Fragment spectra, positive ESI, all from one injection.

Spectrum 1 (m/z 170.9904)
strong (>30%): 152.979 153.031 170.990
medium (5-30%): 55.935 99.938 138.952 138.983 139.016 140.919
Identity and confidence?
Reads as calcium adduct ion (CaC4H7N2OS+). Estimated probability 0.69. RT 18.4 min.

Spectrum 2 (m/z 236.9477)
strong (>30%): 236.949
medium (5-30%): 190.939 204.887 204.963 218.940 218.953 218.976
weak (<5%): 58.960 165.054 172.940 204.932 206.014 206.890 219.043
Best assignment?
Tentative composition C6H3Cl2N2O4+. A better scan would help confirm this. RT 18.6 min.

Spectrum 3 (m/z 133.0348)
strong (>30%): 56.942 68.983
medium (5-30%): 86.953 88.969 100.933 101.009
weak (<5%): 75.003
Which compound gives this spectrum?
Reads as magnesium adduct ion (MgC3H9O4+). Estimated probability 0.74. RT 18.7 min.

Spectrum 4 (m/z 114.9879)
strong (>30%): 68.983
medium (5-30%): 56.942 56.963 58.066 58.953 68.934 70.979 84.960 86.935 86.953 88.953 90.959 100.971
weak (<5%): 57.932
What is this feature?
Likely inorganic or metal-containing ion. Estimated probability 0.80. RT 18.6 min.

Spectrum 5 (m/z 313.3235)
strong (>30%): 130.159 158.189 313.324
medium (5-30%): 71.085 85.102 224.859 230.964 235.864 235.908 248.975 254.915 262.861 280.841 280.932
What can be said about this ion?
Tentative composition C19H41N2O+. A better scan would help confirm this. RT 18.3 min.

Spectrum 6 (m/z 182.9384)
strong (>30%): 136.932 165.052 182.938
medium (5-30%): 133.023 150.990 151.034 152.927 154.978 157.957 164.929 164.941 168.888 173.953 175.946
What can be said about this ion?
Losses from the precursor: CH2O to 152.927, CH2O2 to 136.932. RT 18.8 min.

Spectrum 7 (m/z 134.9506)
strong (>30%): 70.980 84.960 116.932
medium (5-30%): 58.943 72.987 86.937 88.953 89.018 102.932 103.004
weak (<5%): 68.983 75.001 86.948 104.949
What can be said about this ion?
Likely inorganic or metal-containing ion. Estimated probability 0.80. RT 18.7 min.

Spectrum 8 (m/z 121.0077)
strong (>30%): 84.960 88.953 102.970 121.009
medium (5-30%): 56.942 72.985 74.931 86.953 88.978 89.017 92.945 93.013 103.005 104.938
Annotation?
Likely inorganic or metal-containing ion. Estimated probability 0.80. RT 18.8 min.

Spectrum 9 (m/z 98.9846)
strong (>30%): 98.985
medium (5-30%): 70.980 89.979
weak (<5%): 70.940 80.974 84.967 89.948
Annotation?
Likely inorganic or metal-containing ion. A better scan would help confirm this. Estimated probability 0.78. RT 18.8 min.

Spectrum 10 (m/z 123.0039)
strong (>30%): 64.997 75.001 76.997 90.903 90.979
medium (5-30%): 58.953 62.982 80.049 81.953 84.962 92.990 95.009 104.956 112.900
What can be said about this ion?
Losses from the precursor: CO to 95.009, CH2O2 to 76.997, CH4S to 75.001, C2H4O2 to 62.982. RT 18.6 min.

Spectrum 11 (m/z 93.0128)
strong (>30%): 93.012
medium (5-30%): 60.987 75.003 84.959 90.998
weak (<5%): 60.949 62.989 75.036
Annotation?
Likely inorganic or metal-containing ion. A better scan would help confirm this. Estimated probability 0.77. RT 18.3 min.

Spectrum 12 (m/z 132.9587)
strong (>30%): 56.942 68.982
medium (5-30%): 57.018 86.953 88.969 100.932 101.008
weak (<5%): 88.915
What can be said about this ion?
Likely inorganic or metal-containing ion. Estimated probability 0.80. RT 18.4 min.

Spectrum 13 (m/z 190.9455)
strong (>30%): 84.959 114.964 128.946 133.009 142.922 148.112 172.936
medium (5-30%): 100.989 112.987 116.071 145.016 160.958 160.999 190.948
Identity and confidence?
Losses from the precursor: H2O to 172.936. RT 18.6 min.

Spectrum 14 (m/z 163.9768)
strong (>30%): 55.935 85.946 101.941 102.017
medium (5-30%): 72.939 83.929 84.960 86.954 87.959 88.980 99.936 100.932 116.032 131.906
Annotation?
Likely inorganic or metal-containing ion. Estimated probability 0.80. RT 18.2 min.

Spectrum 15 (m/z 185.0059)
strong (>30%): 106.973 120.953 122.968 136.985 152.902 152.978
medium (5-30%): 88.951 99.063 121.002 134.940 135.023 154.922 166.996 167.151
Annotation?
Likely inorganic or metal-containing ion. Estimated probability 0.80. RT 18.8 min.

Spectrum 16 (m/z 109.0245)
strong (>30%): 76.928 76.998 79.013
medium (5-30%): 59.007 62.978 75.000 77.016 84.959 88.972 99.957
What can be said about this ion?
Losses from the precursor: CH2O to 79.013, CH4O to 76.998. RT 18.7 min.

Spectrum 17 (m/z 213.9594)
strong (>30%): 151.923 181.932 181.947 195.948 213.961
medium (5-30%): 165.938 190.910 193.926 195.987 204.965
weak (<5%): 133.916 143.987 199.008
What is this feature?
Likely inorganic or metal-containing ion. Estimated probability 0.80. RT 18.7 min.

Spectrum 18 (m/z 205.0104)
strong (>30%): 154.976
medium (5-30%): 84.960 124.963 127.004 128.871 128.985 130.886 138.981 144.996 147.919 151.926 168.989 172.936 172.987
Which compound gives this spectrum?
Likely inorganic or metal-containing ion. Estimated probability 0.80. RT 18.5 min.

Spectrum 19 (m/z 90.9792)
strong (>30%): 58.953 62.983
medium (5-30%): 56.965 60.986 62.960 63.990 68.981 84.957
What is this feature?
Likely inorganic or metal-containing ion. Estimated probability 0.80. RT 18.8 min.

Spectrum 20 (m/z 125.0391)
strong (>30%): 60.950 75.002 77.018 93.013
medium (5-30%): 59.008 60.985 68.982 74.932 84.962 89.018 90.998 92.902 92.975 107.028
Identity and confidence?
Reads as aluminium adduct ion (AlC2H10O4+). Estimated probability 0.68. RT 18.8 min.

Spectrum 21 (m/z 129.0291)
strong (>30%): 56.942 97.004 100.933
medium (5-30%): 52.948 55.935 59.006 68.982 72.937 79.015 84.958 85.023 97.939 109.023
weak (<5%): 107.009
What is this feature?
Likely inorganic or metal-containing ion. A better scan would help confirm this. Estimated probability 0.78. RT 18.5 min.

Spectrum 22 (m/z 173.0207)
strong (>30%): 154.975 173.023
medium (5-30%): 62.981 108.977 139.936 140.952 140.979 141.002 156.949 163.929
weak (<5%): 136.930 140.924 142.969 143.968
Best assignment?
Likely inorganic or metal-containing ion. A better scan would help confirm this. Estimated probability 0.78. RT 18.5 min.

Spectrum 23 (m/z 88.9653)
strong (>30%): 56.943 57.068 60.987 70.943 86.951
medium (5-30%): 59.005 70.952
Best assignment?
Likely inorganic or metal-containing ion. Estimated probability 0.80. RT 18.4 min.

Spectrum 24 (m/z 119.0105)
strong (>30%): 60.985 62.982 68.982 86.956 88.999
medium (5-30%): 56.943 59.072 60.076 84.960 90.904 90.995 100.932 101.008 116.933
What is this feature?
Likely inorganic or metal-containing ion. Estimated probability 0.80. RT 18.6 min.

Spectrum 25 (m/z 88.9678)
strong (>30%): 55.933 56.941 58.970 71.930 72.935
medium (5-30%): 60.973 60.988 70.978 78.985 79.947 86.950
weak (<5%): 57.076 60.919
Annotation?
Likely inorganic or metal-containing ion. Estimated probability 0.80. RT 18.6 min.

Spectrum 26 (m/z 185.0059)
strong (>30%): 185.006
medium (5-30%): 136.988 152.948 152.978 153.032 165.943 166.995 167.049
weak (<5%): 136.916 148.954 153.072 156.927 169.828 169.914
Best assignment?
Tentative composition C5H6NaO6+. A better scan would help confirm this. RT 18.3 min.

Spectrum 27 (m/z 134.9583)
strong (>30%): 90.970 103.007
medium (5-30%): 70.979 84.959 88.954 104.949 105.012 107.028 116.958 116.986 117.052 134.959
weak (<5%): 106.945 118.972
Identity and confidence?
Likely inorganic or metal-containing ion. Estimated probability 0.80. RT 18.2 min.

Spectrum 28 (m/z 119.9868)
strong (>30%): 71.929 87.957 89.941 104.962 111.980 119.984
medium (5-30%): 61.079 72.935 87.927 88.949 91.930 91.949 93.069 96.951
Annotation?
Likely inorganic or metal-containing ion. Estimated probability 0.80. RT 18.5 min.

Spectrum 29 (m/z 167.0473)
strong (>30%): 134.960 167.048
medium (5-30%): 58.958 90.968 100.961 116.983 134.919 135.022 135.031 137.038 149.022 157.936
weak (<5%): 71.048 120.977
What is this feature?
Losses from the precursor: CH2O to 137.038, CH4O to 135.022. RT 18.2 min.

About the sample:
Organism: Mus musculus
Mass spectrometer: 6545 Q-TOF LC/MS
Study design: Bronchoalveolar lavage fluid from mice with or without induced acute respiratory distress syndrome (ARDS) was profiled by untargeted metabolomics. ARDS mice were treated with engineered extracellular vesicles carrying IL10 or IL4, compared with LPS-only and sham groups and healthy controls.
Extract: chloroform-methanol-water (1:3:1)
Health: ARDS model
Material: bronchoalveolar lavage fluid
Treatment: LPS-induced ARDS, no EV
Latitude and longitude as deposited: 40.00 N, 83.02 W
Project: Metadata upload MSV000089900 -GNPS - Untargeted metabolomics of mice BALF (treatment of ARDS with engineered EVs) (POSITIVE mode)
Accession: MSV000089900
